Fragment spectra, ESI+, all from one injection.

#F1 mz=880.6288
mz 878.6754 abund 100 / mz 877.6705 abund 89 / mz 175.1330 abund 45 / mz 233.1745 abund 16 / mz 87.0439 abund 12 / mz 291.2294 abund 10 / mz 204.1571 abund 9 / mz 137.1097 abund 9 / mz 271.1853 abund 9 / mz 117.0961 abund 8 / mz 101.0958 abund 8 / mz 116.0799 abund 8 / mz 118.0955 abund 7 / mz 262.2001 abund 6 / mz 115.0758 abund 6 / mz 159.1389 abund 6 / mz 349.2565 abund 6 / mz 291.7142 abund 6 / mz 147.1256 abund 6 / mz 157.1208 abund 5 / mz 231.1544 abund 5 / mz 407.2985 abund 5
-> Ion formula probably C48H91KNO10+. Another ion of the same compound would help confirm this. Some main peaks are unassigned, so the spectrum may be mixed. tR 563 s.

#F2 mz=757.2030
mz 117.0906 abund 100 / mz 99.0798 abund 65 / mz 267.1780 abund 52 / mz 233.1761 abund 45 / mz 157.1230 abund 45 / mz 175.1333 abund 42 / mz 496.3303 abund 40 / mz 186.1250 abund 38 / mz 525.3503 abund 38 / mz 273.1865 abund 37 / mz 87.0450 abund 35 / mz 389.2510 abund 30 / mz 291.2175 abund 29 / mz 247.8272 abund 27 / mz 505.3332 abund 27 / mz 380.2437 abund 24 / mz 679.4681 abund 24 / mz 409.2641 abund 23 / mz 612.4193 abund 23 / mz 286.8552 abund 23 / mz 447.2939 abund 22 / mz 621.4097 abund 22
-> Fragments with one fitting formula: 157.1230 C9H17O2+. tR 553 s.

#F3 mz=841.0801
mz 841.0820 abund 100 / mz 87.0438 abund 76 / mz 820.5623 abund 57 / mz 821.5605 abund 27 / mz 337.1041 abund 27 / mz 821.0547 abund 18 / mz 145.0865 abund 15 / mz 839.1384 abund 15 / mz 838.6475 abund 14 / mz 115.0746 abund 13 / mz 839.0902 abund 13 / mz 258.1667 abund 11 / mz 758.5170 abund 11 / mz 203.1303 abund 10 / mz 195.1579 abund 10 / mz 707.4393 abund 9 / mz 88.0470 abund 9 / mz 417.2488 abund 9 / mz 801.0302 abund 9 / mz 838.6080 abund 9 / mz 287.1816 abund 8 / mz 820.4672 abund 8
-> Fragments with one fitting formula: 145.0865 C7H13O3+, 87.0438 C4H7O2+. tR 552 s.

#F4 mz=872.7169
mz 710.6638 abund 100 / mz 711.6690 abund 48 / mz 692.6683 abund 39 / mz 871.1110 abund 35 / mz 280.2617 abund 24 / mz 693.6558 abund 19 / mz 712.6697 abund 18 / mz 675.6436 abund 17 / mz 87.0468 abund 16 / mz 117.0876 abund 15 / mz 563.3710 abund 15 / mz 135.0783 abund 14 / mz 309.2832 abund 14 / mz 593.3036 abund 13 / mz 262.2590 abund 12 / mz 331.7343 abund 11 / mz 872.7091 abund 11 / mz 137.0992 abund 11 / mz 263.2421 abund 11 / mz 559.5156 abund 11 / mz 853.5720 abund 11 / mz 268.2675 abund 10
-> Composition C50H98NO10+; not identified further. A better scan would help confirm this. tR 555 s.

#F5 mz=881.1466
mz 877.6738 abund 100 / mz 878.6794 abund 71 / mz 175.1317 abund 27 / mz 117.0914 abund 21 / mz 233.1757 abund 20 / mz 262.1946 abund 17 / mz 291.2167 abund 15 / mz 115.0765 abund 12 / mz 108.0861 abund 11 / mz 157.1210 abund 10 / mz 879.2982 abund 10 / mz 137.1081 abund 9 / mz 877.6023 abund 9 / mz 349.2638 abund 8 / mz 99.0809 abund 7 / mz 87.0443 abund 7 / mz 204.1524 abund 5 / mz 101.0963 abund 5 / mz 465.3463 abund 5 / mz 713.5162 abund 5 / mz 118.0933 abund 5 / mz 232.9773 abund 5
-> Fragments with one fitting formula: 137.1081 C8H13N2+, 117.0914 C6H13O2+, 99.0809 C6H11O+, 87.0443 C4H7O2+. tR 562 s.

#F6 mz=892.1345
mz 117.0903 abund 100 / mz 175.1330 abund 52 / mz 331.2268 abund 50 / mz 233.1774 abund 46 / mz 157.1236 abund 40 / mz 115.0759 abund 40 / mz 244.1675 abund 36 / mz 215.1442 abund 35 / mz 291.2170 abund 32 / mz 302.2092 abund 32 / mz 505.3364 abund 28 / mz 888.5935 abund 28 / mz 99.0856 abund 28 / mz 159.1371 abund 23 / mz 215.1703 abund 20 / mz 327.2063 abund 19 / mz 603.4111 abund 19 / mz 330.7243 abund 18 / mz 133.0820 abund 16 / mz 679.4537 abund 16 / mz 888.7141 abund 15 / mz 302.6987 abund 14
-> Fragments with one fitting formula: 115.0759 C6H11O2+. tR 555 s.

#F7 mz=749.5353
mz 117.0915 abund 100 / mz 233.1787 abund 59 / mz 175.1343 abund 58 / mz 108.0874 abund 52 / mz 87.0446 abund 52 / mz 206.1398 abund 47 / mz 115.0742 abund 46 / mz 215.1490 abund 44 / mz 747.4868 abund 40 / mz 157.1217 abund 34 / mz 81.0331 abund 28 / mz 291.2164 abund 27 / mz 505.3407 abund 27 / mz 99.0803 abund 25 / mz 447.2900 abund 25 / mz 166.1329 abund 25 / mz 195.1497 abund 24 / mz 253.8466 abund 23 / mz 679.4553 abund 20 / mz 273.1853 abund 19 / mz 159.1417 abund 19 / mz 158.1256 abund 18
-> Fragments with one fitting formula: 117.0915 C6H13O2+, 99.0803 C6H11O+, 87.0446 C4H7O2+. tR 556 s.

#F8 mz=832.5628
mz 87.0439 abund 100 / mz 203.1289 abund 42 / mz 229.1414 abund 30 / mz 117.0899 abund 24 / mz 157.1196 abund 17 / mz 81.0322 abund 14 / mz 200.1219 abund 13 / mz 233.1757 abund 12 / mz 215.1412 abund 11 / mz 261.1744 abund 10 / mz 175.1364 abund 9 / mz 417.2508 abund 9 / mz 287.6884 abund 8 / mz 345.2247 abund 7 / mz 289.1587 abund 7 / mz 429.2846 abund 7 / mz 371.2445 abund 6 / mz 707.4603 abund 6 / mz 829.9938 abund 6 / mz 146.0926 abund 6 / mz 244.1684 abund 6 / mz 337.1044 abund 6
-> Fragments with one fitting formula: 146.0926 C5H12N3O2+, 87.0439 C4H7O2+. tR 552 s.

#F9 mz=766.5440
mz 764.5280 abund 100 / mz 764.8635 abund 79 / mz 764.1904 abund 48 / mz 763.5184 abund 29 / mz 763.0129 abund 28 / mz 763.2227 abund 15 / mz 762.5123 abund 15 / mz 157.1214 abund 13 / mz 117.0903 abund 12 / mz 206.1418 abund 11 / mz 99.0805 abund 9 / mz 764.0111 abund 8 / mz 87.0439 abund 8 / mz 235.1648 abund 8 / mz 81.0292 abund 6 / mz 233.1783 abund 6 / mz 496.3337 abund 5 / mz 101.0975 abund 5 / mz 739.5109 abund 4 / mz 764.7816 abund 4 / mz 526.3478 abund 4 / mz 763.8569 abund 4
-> Fragments with one fitting formula: 99.0805 C6H11O+, 87.0439 C4H7O2+. tR 555 s.

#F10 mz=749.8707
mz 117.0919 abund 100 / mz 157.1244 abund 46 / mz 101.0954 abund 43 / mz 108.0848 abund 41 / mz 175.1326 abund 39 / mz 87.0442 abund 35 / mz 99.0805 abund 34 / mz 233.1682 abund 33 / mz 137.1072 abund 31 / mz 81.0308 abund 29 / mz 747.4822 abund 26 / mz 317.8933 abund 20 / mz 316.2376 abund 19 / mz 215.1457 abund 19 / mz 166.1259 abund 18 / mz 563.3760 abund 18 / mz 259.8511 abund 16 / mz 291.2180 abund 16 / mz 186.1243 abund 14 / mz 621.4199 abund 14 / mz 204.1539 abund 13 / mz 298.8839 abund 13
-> Fragments with one fitting formula: 137.1072 C8H13N2+, 99.0805 C6H11O+, 87.0442 C4H7O2+. tR 554 s.

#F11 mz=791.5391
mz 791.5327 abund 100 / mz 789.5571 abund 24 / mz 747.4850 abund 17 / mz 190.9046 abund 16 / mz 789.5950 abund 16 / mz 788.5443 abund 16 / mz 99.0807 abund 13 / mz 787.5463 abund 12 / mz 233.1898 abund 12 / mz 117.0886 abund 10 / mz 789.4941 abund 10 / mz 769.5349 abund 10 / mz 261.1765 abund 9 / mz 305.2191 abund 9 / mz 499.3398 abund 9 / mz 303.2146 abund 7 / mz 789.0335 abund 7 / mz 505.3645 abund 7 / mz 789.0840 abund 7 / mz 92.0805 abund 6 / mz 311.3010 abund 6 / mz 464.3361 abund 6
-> Fragments with one fitting formula: 99.0807 C6H11O+. tR 564 s.

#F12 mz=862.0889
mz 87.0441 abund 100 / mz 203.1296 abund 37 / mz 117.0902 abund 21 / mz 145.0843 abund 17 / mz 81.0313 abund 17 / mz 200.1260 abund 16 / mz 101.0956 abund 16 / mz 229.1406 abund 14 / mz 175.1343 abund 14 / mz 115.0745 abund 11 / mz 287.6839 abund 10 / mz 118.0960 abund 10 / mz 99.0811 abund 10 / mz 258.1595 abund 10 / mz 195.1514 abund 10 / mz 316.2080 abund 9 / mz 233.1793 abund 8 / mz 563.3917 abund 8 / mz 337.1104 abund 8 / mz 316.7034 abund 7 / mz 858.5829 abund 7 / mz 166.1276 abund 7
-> Fragments with one fitting formula: 99.0811 C6H11O+, 87.0441 C4H7O2+. tR 561 s.

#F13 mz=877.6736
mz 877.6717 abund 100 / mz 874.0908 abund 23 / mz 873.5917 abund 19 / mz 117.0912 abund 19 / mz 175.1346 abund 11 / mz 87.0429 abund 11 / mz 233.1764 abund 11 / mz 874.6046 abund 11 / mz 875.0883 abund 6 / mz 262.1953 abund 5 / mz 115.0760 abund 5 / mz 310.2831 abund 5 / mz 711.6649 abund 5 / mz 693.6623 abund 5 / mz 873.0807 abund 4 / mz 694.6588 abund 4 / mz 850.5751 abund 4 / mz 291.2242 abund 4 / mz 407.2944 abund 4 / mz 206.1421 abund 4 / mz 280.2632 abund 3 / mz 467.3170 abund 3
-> Composition C50H94NaO10+; not identified further. Another ion of the same compound would help confirm this. tR 558 s.

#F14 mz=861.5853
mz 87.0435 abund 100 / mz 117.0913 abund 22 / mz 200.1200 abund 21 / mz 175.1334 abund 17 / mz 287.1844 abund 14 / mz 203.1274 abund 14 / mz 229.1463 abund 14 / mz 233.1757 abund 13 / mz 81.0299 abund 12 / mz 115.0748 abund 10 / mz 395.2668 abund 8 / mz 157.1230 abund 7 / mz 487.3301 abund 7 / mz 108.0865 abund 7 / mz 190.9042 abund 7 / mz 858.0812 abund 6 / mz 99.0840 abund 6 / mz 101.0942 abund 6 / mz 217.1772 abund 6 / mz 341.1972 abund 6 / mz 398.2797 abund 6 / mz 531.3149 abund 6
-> Fragments with one fitting formula: 157.1230 C9H17O2+, 117.0913 C6H13O2+, 87.0435 C4H7O2+. tR 560 s.

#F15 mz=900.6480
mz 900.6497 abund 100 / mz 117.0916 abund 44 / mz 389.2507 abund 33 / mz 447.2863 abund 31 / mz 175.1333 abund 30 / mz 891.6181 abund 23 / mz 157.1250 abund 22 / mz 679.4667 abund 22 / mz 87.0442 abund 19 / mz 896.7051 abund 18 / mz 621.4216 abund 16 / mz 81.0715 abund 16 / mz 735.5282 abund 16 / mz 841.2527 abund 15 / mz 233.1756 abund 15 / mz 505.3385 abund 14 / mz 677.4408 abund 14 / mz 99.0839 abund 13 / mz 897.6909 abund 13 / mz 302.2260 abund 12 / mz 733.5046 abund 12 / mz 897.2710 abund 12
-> Fragments with one fitting formula: 117.0916 C6H13O2+, 87.0442 C4H7O2+. tR 560 s.

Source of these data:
Organism: Homo sapiens
MS platform: maXis
Material: feces
Dataset: Danone fermentation study
Accession: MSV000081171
